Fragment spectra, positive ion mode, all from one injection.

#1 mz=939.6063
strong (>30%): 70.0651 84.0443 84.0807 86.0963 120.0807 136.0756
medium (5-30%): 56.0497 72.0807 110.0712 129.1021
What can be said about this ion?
Likely formula C22H42N4O6 ([2M+Na]+, ion C44H84N8NaO12+). Another ion of the same compound would help confirm this. (p = 0.70). tR 5.0 min.
Peaks: 56.0497: C3H6N+; 70.0651: C4H8N+; 72.0807: C4H10N+; 84.0443: C4H6NO+; 84.0807: C5H10N+; 86.0963: C5H12N+; 110.0712: C5H8N3+; 136.0756: C8H10NO+

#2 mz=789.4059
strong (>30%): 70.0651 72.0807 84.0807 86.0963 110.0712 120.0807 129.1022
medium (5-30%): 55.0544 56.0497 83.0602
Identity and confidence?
Low-mass fragments fit 110.0712 C5H8N3+, 86.0963 C5H12N+, 84.0807 C5H10N+, 83.0602 C4H7N2+, 72.0807 C4H10N+, 70.0651 C4H8N+, 56.0497 C3H6N+, 55.0544 C4H7+. Formula: undetermined. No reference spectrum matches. tR 4.9 min.

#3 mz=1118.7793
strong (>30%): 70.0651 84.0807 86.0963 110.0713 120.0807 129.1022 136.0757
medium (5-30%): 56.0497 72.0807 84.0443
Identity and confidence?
Low-mass fragments fit 136.0757 C8H10NO+, 110.0713 C5H8N3+, 86.0963 C5H12N+, 84.0807 C5H10N+, 84.0443 C4H6NO+, 72.0807 C4H10N+, 70.0651 C4H8N+, 56.0497 C3H6N+. Formula: undetermined. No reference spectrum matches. tR 5.0 min.

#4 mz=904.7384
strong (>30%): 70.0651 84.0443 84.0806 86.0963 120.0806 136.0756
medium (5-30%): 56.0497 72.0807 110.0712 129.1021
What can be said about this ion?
Low-mass fragments fit 136.0756 C8H10NO+, 110.0712 C5H8N3+, 86.0963 C5H12N+, 84.0806 C5H10N+, 84.0443 C4H6NO+, 72.0807 C4H10N+, 70.0651 C4H8N+, 56.0497 C3H6N+. Formula: undetermined. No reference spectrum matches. tR 5.0 min.

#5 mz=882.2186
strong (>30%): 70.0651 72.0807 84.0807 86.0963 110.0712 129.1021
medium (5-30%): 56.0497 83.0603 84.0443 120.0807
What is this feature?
Low-mass fragments fit 110.0712 C5H8N3+, 86.0963 C5H12N+, 84.0807 C5H10N+, 84.0443 C4H6NO+, 83.0603 C4H7N2+, 72.0807 C4H10N+, 70.0651 C4H8N+, 56.0497 C3H6N+. Formula: undetermined. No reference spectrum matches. tR 4.8 min.

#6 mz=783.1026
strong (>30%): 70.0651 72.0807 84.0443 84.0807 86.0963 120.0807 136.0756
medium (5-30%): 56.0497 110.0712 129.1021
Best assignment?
Low-mass fragments fit 136.0756 C8H10NO+, 110.0712 C5H8N3+, 86.0963 C5H12N+, 84.0807 C5H10N+, 84.0443 C4H6NO+, 72.0807 C4H10N+, 70.0651 C4H8N+, 56.0497 C3H6N+. Formula: undetermined. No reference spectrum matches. tR 5.0 min.

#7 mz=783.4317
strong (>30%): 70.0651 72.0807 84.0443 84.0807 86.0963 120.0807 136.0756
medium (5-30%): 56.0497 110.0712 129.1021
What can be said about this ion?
Low-mass fragments fit 136.0756 C8H10NO+, 110.0712 C5H8N3+, 86.0963 C5H12N+, 84.0807 C5H10N+, 84.0443 C4H6NO+, 72.0807 C4H10N+, 70.0651 C4H8N+, 56.0497 C3H6N+. Formula: undetermined. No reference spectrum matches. tR 5.0 min.

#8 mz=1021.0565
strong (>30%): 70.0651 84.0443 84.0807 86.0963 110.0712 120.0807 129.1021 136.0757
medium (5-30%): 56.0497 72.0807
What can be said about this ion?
Low-mass fragments fit 136.0757 C8H10NO+, 110.0712 C5H8N3+, 86.0963 C5H12N+, 84.0807 C5H10N+, 84.0443 C4H6NO+, 72.0807 C4H10N+, 70.0651 C4H8N+, 56.0497 C3H6N+. Formula: undetermined. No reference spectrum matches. tR 5.0 min.

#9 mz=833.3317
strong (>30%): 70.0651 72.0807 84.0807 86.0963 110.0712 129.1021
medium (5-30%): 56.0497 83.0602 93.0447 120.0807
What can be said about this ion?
Low-mass fragments fit 110.0712 C5H8N3+, 93.0447 C5H5N2+, 86.0963 C5H12N+, 84.0807 C5H10N+, 83.0602 C4H7N2+, 72.0807 C4H10N+, 70.0651 C4H8N+, 56.0497 C3H6N+. Formula: undetermined. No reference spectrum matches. tR 4.8 min.

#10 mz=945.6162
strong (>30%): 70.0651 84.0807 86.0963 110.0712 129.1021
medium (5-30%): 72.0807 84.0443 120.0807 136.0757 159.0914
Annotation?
Low-mass fragments fit 159.0914 C10H11N2+, 136.0757 C8H10NO+, 110.0712 C5H8N3+, 86.0963 C5H12N+, 84.0807 C5H10N+, 84.0443 C4H6NO+, 72.0807 C4H10N+, 70.0651 C4H8N+. Formula: undetermined. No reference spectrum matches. tR 4.9 min.

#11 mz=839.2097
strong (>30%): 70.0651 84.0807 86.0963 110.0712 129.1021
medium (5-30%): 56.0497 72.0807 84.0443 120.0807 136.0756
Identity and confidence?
Low-mass fragments fit 136.0756 C8H10NO+, 110.0712 C5H8N3+, 86.0963 C5H12N+, 84.0807 C5H10N+, 84.0443 C4H6NO+, 72.0807 C4H10N+, 70.0651 C4H8N+, 56.0497 C3H6N+. Formula: undetermined. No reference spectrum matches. tR 4.8 min.

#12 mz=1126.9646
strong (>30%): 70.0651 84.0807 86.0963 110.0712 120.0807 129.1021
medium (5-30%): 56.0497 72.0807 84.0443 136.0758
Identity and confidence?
Low-mass fragments fit 136.0758 C8H10NO+, 110.0712 C5H8N3+, 86.0963 C5H12N+, 84.0807 C5H10N+, 84.0443 C4H6NO+, 72.0807 C4H10N+, 70.0651 C4H8N+, 56.0497 C3H6N+. Formula: undetermined. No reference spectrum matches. tR 4.9 min.

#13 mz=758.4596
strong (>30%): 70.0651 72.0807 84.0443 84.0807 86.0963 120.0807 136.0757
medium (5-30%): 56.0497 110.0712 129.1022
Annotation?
Low-mass fragments fit 136.0757 C8H10NO+, 110.0712 C5H8N3+, 86.0963 C5H12N+, 84.0807 C5H10N+, 84.0443 C4H6NO+, 72.0807 C4H10N+, 70.0651 C4H8N+, 56.0497 C3H6N+. Formula: undetermined. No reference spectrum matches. tR 5.0 min.

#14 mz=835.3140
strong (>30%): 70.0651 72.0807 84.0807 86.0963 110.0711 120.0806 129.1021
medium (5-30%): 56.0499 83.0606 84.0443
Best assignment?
Low-mass fragments fit 110.0711 C5H8N3+, 86.0963 C5H12N+, 84.0807 C5H10N+, 84.0443 C4H6NO+, 83.0606 C4H7N2+, 72.0807 C4H10N+, 70.0651 C4H8N+, 56.0499 C3H6N+. Formula: undetermined. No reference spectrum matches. tR 4.9 min.

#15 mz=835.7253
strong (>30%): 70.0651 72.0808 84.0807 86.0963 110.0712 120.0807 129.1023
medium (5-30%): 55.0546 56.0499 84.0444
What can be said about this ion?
Low-mass fragments fit 110.0712 C5H8N3+, 86.0963 C5H12N+, 84.0807 C5H10N+, 84.0444 C4H6NO+, 72.0808 C4H10N+, 70.0651 C4H8N+, 56.0499 C3H6N+, 55.0546 C4H7+. Formula: undetermined. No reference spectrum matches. tR 4.9 min.

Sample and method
Source: Mus musculus
Acquired on: Q Exactive
Preparation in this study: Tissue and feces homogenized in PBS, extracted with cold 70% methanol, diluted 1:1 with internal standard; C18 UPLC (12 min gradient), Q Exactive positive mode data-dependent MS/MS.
Extract: 70% methanol
Material: liver
Dataset: BAAT knockout mouse metabolome
